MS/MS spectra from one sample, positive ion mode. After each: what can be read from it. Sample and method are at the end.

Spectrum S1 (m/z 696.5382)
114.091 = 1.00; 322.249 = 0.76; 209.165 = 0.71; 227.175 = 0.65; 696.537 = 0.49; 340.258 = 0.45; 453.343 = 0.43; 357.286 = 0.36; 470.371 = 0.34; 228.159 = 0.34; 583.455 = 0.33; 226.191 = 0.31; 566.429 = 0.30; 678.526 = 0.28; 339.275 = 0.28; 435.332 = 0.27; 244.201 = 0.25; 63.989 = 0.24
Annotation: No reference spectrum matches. Formula: undetermined. Fragments with one fitting formula: 114.091 C6H12NO+. Observed at 1.8 min.

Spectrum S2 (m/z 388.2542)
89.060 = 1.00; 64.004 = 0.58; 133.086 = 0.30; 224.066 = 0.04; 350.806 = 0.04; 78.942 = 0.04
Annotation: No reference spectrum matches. Formula: undetermined. Fragments with one fitting formula: 89.060 C4H9O2+. Observed at 1.6 min.

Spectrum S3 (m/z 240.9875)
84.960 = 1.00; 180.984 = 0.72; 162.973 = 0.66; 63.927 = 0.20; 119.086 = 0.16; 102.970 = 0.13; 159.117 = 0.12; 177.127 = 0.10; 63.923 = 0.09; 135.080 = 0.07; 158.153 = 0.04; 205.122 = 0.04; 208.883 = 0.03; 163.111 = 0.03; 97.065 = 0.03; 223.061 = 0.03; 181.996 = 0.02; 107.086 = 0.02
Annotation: Likely inorganic or metal-containing ion. Confidence 0.80. Observed at 1.8 min.

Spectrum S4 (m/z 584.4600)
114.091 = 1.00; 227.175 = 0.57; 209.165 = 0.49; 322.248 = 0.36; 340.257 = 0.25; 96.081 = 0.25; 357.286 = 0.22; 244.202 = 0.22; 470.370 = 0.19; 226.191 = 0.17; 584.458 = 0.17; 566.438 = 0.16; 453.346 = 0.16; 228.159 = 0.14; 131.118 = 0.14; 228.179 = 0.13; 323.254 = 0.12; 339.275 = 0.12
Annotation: Tentative composition C30H59N6O5+. The selected precursor is its M+1 isotope peak. Confidence 0.61. Observed at 1.6 min.

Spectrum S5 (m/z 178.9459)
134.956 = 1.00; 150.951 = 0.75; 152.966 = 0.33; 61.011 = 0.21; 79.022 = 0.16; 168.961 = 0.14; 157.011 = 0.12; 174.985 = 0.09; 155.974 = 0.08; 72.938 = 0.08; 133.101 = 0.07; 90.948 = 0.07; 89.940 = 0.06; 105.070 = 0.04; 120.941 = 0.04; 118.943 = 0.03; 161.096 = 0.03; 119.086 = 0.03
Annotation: Likely inorganic or metal-containing ion. Confidence 0.80. Observed at 1.7 min.

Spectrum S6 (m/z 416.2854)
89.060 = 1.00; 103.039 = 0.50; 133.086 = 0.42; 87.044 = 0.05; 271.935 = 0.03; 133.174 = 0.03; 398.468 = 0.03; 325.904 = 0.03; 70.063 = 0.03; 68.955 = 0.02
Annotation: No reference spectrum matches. Formula: undetermined. Fragments with one fitting formula: 103.039 C4H7O3+, 89.060 C4H9O2+. Observed at 1.6 min.

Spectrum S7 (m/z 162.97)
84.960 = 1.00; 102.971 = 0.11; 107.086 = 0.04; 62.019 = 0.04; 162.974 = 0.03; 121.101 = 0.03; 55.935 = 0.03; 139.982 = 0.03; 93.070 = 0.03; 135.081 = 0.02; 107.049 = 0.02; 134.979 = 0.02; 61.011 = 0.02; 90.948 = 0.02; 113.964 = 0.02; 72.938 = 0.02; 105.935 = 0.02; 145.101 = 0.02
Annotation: Likely inorganic or metal-containing ion. Confidence 0.80. Observed at 1.6 min.

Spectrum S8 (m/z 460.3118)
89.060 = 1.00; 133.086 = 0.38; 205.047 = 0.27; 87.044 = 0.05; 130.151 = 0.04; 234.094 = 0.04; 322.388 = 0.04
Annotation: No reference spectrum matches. Formula: undetermined. Fragments with one fitting formula: 89.060 C4H9O2+. Observed at 1.7 min.

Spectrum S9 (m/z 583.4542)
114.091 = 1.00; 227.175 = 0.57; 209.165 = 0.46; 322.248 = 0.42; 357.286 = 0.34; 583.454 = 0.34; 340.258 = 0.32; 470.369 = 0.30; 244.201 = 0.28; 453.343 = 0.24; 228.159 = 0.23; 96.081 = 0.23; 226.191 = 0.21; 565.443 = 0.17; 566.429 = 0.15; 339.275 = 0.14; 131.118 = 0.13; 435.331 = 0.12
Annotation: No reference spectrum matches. Formula: undetermined. Fragments with one fitting formula: 114.091 C6H12NO+, 96.081 C6H10N+. Observed at 1.6 min.

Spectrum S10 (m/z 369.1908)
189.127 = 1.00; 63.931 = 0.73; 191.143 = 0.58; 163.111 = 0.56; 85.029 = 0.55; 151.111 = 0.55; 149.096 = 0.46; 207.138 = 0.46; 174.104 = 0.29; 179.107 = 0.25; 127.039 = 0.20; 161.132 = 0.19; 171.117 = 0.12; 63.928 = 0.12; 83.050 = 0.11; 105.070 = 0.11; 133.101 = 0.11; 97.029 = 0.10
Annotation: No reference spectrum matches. Formula: undetermined. Fragments with one fitting formula: 171.117 C13H15+, 149.096 C10H13O+, 127.039 C6H7O3+, 105.070 C8H9+, 97.029 C5H5O2+, 85.029 C4H5O2+, 83.050 C5H7O+. Observed at 1.7 min.

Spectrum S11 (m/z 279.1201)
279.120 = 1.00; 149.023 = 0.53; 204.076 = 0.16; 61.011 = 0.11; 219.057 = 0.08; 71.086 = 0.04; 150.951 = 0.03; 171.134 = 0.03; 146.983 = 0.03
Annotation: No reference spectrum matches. Formula: undetermined. Fragments with one fitting formula: 71.086 C5H11+. Observed at 1.6 min.

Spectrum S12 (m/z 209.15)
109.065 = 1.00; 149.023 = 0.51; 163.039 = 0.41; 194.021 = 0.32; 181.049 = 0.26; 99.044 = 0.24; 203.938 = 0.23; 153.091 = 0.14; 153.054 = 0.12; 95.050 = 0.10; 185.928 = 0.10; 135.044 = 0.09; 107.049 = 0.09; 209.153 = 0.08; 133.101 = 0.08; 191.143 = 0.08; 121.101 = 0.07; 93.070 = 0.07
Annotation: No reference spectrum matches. Formula: undetermined. Observed at 1.7 min.

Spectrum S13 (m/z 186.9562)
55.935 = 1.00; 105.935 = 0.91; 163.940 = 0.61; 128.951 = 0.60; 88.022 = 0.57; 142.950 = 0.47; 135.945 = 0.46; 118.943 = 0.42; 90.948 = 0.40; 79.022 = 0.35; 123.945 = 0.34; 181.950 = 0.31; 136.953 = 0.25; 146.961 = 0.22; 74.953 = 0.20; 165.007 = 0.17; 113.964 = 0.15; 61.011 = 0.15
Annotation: Likely inorganic or metal-containing ion. Confidence 0.80. Observed at 1.8 min.

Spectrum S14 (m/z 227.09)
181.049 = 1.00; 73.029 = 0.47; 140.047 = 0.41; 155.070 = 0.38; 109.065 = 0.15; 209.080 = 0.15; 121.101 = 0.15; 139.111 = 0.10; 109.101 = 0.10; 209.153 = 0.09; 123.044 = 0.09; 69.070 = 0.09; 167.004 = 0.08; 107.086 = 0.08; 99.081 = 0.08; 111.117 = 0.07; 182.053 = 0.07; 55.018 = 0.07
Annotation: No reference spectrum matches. Formula: undetermined. Fragments with one fitting formula: 123.044 C7H7O2+, 109.101 C8H13+, 109.065 C7H9O+, 107.086 C8H11+, 99.081 C6H11O+, 73.029 C3H5O2+, 69.070 C5H9+, 55.018 C3H3O+. Observed at 1.6 min.

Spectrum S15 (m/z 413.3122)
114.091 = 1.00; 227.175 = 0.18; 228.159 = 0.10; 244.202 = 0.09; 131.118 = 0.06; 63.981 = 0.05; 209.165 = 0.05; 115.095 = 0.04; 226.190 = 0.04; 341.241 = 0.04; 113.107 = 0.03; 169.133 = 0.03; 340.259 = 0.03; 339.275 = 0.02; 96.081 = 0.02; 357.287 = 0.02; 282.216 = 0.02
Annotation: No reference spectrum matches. Formula: undetermined. Fragments with one fitting formula: 131.118 C6H15N2O+, 114.091 C6H12NO+. Observed at 1.8 min.

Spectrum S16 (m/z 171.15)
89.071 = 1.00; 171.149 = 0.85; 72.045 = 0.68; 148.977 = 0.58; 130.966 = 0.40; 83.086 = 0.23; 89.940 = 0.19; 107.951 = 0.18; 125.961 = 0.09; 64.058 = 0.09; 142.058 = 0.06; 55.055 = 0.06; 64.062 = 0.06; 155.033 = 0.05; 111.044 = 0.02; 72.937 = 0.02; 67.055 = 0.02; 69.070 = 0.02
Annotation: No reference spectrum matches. Formula: undetermined. Fragments with one fitting formula: 89.071 C3H9N2O+, 83.086 C6H11+, 72.045 C3H6NO+, 55.055 C4H7+. Observed at 1.5 min.

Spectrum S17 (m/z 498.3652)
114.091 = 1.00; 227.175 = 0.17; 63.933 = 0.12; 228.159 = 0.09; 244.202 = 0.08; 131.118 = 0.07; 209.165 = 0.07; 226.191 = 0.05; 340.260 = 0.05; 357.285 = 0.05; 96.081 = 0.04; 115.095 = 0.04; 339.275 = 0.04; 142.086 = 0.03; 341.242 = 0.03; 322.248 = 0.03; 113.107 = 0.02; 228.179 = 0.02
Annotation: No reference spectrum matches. Formula: undetermined. Fragments with one fitting formula: 131.118 C6H15N2O+, 114.091 C6H12NO+. Observed at 1.8 min.

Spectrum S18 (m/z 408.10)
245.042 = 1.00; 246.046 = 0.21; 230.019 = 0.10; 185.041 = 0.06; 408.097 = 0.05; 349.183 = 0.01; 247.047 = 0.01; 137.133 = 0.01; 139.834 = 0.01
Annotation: Tentatively Calycanthoside, COc1cc2ccc(=O)oc2c(OC)c1OC1OC(CO)C(O)C(O)C1O or a related isomer (C17H20O10, [M+Na]+). The selected precursor is its M+1 isotope peak. Confidence 0.59. Observed at 1.6 min.

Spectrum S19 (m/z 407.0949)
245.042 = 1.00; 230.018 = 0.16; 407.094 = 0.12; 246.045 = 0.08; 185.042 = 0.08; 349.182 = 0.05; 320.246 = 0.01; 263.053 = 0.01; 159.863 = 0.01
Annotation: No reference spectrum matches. Formula: undetermined. Observed at 1.6 min.

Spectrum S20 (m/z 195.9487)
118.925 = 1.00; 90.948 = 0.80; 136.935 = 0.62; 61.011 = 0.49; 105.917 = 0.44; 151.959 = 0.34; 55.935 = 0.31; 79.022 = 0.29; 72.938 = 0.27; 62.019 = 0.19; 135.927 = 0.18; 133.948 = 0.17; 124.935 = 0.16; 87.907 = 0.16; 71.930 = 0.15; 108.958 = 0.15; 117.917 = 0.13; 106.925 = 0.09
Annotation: Likely inorganic or metal-containing ion. Confidence 0.80. Observed at 1.6 min.

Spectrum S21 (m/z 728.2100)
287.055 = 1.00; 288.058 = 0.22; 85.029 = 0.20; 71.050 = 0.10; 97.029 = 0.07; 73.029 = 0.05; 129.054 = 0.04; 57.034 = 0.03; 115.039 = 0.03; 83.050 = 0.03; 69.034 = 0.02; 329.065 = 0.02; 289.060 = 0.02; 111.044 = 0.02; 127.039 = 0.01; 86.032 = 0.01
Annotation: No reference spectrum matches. Formula: undetermined. Fragments with one fitting formula: 97.029 C5H5O2+, 85.029 C4H5O2+, 73.029 C3H5O2+, 71.050 C4H7O+. Observed at 1.7 min.

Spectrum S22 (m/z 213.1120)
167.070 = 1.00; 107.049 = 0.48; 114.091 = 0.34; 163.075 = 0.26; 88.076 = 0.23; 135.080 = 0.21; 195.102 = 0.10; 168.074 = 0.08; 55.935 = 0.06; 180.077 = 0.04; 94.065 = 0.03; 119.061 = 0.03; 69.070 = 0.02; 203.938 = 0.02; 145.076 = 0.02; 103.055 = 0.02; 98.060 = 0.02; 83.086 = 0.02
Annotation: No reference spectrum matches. Formula: undetermined. Fragments with one fitting formula: 135.080 C9H11O+, 107.049 C7H7O+, 88.076 C4H10NO+. Observed at 1.6 min.

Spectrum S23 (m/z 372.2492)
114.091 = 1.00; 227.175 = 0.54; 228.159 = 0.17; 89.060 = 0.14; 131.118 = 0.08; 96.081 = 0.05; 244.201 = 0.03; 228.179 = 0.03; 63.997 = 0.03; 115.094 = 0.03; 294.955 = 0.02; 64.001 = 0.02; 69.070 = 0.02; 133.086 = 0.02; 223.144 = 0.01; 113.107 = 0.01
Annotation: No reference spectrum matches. Formula: undetermined. Fragments with one fitting formula: 131.118 C6H15N2O+, 114.091 C6H12NO+, 89.060 C4H9O2+. Observed at 1.6 min.

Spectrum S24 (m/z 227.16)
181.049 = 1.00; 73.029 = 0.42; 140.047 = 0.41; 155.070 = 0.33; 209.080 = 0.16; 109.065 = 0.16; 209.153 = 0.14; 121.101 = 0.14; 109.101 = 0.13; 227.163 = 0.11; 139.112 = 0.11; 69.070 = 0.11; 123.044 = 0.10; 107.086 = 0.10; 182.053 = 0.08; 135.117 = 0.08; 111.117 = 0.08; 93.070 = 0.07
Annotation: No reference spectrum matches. Formula: undetermined. Fragments with one fitting formula: 69.070 C5H9+. Observed at 1.6 min.

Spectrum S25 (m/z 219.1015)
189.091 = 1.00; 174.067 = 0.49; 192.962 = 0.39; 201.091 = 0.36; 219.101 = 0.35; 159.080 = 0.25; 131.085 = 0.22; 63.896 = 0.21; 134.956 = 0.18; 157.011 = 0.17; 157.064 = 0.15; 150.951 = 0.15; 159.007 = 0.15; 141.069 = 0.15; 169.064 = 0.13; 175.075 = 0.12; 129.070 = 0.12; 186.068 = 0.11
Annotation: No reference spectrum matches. Formula: undetermined. Fragments with one fitting formula: 141.069 C11H9+, 131.085 C10H11+, 129.070 C10H9+. Observed at 1.6 min.

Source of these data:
Source: Euphorbiaceae
MS platform: Q-Exactive Plus
Preparation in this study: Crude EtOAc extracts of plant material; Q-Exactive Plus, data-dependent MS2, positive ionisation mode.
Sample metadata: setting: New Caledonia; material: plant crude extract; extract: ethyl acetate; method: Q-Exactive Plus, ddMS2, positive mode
Dataset: New Caledonian Euphorbiaceae part1
